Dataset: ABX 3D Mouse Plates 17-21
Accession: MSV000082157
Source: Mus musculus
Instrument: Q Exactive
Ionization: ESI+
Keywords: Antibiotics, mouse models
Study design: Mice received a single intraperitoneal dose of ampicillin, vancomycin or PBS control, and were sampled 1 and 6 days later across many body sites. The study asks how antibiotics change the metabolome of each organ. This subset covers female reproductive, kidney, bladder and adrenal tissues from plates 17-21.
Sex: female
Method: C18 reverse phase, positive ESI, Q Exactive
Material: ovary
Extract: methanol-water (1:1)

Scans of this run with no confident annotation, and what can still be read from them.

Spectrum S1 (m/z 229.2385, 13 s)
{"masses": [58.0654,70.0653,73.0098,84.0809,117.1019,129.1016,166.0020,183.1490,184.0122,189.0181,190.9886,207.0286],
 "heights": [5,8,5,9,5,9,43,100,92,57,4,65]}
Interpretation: Composition C12H29N4+; not identified further. This scan alone may not settle the call. Much of the strong signal is not assigned to this ion.

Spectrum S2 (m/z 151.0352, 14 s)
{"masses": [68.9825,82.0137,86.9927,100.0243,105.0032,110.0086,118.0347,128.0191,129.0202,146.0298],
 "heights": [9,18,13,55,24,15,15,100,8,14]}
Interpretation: Probably not a sample metabolite as such: magnesium adduct ion, MgC5H7N2O2+. Confidence 0.79.

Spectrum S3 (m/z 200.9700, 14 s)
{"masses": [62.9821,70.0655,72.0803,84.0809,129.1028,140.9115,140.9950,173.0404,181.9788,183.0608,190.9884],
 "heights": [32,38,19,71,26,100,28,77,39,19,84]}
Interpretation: Likely inorganic or metal-containing ion. This scan alone may not settle the call. Confidence 0.78.
